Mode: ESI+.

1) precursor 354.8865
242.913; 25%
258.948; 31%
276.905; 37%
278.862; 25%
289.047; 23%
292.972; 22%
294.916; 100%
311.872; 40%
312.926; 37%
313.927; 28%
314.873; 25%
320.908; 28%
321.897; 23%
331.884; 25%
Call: Likely inorganic or metal-containing ion. Confidence 0.65. Retention time: 2.5 min.

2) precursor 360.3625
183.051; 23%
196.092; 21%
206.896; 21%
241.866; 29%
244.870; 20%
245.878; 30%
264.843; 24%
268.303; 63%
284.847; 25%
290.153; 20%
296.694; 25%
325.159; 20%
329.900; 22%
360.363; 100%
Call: Tentative composition C25H46N+. Much of the strong signal is not assigned to this ion. Retention time: 7.1 min.

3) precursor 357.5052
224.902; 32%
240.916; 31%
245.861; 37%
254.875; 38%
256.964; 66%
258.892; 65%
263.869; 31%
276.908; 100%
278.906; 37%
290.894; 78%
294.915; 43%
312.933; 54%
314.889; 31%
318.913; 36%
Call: Likely inorganic or metal-containing ion. Confidence 0.65. Retention time: 2.1 min.

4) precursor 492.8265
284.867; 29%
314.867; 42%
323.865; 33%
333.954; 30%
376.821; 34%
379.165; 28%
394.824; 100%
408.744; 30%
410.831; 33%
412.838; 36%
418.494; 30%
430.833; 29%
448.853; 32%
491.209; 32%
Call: Likely inorganic or metal-containing ion. Confidence 0.65. Retention time: 3.0 min.

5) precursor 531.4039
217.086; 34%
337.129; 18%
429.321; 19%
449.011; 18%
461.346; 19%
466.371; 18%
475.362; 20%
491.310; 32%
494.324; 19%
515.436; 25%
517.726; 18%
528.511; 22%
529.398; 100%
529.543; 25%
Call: Tentative composition C33H55O5+. Much of the strong signal is not assigned to this ion. Retention time: 9.7 min.

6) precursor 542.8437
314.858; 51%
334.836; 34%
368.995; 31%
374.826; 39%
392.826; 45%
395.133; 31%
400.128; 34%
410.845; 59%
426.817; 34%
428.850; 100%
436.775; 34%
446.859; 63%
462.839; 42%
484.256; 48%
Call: Likely inorganic or metal-containing ion. Confidence 0.65. Retention time: 12.9 min.

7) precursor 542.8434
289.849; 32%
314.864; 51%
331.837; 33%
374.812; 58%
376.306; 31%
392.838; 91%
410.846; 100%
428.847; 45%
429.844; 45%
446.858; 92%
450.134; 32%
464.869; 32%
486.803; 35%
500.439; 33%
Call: Likely inorganic or metal-containing ion. Confidence 0.65. Retention time: 2.4 min.

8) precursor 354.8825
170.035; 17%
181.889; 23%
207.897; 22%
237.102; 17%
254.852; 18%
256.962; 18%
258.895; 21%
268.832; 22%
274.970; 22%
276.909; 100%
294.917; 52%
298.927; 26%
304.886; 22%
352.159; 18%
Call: Likely inorganic or metal-containing ion. Confidence 0.65. Retention time: 2.7 min.

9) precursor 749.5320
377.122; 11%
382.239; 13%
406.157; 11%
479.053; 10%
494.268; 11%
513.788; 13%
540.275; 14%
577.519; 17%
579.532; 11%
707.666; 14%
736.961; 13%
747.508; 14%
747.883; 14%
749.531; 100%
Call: Tentative composition C40H78O10P+. Retention time: 7.3 min.

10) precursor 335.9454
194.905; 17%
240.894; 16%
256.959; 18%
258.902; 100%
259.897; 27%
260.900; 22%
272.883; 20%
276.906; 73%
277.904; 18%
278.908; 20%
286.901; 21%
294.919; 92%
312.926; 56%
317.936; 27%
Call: Likely inorganic or metal-containing ion. Confidence 0.65. Retention time: 2.6 min.

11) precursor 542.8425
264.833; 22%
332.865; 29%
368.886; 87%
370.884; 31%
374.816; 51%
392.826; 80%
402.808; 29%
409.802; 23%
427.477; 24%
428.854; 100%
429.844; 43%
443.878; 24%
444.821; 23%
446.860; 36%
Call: Likely inorganic or metal-containing ion. Confidence 0.65. Retention time: 2.0 min.

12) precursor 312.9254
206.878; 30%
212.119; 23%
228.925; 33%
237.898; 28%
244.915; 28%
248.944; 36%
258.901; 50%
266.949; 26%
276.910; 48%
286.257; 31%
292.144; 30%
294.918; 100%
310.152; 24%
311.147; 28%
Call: Likely inorganic or metal-containing ion. Confidence 0.65. Retention time: 1.7 min.

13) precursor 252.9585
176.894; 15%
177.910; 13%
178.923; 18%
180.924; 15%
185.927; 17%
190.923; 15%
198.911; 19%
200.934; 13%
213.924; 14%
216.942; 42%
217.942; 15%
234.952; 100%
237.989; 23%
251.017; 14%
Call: Likely inorganic or metal-containing ion. Confidence 0.65. Retention time: 1.6 min.

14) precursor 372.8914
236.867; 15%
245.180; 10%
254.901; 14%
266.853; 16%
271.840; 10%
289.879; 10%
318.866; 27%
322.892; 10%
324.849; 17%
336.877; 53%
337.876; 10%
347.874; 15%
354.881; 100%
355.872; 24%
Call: Likely inorganic or metal-containing ion. Confidence 0.65. Retention time: 1.2 min.

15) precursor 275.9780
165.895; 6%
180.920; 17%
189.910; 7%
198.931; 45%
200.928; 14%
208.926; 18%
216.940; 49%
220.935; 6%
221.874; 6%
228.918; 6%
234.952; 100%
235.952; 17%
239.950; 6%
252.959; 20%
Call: Likely inorganic or metal-containing ion. Confidence 0.65. Retention time: 13.1 min.

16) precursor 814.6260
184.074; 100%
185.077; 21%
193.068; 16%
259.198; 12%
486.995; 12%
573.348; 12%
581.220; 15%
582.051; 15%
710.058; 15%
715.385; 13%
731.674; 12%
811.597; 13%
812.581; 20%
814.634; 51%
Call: Tentative composition C46H89NO8P+. This scan alone may not settle the call. Retention time: 13.4 min.

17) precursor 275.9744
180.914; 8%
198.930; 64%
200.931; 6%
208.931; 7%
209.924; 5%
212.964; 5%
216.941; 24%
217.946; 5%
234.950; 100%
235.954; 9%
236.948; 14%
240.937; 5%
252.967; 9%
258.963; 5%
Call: Likely inorganic or metal-containing ion. Confidence 0.65. Retention time: 3.0 min.

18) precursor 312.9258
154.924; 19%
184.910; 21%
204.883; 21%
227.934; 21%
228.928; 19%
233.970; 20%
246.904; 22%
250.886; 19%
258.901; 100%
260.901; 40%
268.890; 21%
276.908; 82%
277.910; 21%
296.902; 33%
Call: Likely inorganic or metal-containing ion. Confidence 0.65. Retention time: 13.0 min.

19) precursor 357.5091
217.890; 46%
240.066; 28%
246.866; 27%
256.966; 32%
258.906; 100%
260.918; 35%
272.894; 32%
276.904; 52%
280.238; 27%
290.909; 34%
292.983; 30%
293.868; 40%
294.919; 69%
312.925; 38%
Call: Likely inorganic or metal-containing ion. Confidence 0.65. Retention time: 2.7 min.

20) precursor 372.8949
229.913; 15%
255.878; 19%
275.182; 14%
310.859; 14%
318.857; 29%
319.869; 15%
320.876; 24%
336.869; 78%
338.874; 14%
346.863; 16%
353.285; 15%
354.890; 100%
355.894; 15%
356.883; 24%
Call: Likely inorganic or metal-containing ion. Confidence 0.65. Retention time: 2.4 min.

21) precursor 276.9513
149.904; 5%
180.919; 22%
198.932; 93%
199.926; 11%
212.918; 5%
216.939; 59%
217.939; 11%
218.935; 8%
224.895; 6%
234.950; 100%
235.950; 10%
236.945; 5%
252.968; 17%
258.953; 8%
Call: Likely inorganic or metal-containing ion. Confidence 0.80. Retention time: 2.9 min.

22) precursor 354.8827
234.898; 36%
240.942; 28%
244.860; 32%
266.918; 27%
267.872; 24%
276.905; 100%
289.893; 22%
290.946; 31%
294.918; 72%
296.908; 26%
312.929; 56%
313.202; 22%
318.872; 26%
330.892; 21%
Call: Likely inorganic or metal-containing ion. Confidence 0.65. Retention time: 1.6 min.

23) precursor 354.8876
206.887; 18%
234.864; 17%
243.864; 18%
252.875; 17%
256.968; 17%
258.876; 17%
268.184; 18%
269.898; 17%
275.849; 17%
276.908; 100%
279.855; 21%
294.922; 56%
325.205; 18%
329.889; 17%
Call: Likely inorganic or metal-containing ion. Confidence 0.65. Retention time: 1.9 min.

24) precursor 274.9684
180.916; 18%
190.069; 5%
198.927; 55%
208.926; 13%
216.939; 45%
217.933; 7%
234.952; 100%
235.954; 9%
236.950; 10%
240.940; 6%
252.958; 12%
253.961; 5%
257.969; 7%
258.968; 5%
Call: Likely inorganic or metal-containing ion. Confidence 0.65. Retention time: 2.5 min.

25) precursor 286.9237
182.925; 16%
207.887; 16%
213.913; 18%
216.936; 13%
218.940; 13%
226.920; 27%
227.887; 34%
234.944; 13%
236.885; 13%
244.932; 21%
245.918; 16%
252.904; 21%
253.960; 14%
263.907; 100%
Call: Likely inorganic or metal-containing ion. Confidence 0.65. Retention time: 13.1 min.

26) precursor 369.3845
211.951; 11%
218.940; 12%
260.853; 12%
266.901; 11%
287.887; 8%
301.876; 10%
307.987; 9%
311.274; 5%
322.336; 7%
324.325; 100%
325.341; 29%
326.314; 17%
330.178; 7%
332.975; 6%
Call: Tentative composition C23H49N2O+. Retention time: 13.5 min.

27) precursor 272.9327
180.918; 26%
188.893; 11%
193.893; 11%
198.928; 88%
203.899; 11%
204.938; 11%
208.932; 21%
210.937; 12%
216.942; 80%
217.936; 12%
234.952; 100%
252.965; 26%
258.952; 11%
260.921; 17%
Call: Likely inorganic or metal-containing ion. Confidence 0.65. Retention time: 13.0 min.

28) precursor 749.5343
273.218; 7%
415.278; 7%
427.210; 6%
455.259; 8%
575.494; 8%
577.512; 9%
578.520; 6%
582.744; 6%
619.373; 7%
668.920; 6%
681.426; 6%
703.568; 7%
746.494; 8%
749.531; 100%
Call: Likely formula C40H77O10P ([M+H]+, ion C40H78O10P+). Retention time: 8.2 min.

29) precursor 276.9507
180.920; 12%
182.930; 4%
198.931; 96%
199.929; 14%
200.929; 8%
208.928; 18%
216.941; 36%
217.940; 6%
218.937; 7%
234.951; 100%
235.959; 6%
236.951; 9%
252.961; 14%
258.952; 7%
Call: Likely inorganic or metal-containing ion. Confidence 0.80. Retention time: 13.0 min.

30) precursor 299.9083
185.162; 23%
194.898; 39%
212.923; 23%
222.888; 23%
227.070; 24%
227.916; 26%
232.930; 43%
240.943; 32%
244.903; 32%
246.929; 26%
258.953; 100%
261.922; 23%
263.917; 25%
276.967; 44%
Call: Likely inorganic or metal-containing ion. Confidence 0.65. Retention time: 2.6 min.

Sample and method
Species: Cyanobacteria
Instrument: microTOF LC
Preparation in this study: Crude extracts and 75% and 100% MeOH fractions after C8 chromatography; analysed by LC-MS on a microTOF LC instrument.
Method: microTOF LC
Setting: freshwater
Material: culture extract
Dataset: Freshwater Cyanobacteria Crudes and Fractions University of Hawaii at Manoa
